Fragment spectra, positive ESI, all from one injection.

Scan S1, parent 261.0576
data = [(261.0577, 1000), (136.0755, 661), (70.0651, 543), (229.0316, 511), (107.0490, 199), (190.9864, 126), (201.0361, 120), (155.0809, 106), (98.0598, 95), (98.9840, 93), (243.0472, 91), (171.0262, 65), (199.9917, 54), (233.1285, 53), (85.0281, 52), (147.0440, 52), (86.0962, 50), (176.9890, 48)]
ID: Neutral losses: H2O to 243.0472, CH4O to 229.0316, C2H4O2 to 201.0361. Low-mass fragments fit 107.0490 C7H7O+, 98.0598 C5H8NO+, 85.0281 C4H5O2+, 70.0651 C4H8N+. Possible markers: 70.0651 (proline immonium). Formula: undetermined. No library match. Retention time: 1.2 min.

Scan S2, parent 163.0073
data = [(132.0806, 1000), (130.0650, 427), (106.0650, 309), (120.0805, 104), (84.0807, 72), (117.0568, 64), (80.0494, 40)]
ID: Formula: undetermined. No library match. Retention time: 1.2 min.

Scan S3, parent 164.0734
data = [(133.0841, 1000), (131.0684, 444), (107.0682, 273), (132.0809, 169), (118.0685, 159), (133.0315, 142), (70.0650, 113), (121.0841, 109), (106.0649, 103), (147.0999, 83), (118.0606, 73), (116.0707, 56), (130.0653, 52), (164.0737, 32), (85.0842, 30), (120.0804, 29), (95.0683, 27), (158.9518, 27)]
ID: The ion is C6H14NO2S+. Retention time: 1.2 min.

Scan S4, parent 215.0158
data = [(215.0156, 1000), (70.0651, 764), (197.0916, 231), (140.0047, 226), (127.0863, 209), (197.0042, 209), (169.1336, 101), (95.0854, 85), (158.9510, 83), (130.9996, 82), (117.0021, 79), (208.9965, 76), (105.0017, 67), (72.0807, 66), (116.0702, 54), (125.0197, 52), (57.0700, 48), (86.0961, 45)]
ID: Neutral losses: H2O to 197.0042. Formula: undetermined. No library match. Retention time: 1.2 min.

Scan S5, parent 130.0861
data = [(84.0443, 1000, "C4H6NO+"), (84.0807, 190, "C5H10N+"), (130.0861, 72, "C6H12NO2+ precursor"), (56.0497, 22)]
ID: Tentatively Pipecolic acid, O=C(O)C1CCCCN1 (C6H11NO2, [M+H]+). Class: Carboxylic acids and derivatives. Estimated probability 0.65. Retention time: 1.2 min.
Candidates for C6H11NO2 [M+H]+, with the chance of each: 0.65 Pipecolic acid, O=C(O)C1CCCCN1; 0.35 something else

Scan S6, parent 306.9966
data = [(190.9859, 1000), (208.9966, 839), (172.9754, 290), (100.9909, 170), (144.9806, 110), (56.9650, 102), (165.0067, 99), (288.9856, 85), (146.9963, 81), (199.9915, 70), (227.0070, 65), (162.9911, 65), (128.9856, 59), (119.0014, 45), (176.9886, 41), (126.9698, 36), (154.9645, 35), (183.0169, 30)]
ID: Reads as calcium adduct ion (CaC8H11O10+). Estimated probability 0.92. Retention time: 1.2 min.

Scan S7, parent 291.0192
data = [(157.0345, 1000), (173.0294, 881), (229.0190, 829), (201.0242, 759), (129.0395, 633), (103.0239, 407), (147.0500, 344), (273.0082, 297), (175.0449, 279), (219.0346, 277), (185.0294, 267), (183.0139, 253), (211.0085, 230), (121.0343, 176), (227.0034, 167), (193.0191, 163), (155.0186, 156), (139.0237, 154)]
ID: Neutral losses: H2O to 273.0082, CH2O2 + H2O to 227.0034. Formula: undetermined. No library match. Retention time: 1.2 min.

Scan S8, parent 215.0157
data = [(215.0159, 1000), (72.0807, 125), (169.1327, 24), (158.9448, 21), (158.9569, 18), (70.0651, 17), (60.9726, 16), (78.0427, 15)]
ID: Formula: undetermined. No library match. Retention time: 1.2 min.

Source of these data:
Sample origin: Nicotiana benthamiana
Mass spectrometer: Q Exactive
Genotype: empty vector control
Data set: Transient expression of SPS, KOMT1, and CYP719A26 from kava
Tags: PmCYP719A26, kava
MassIVE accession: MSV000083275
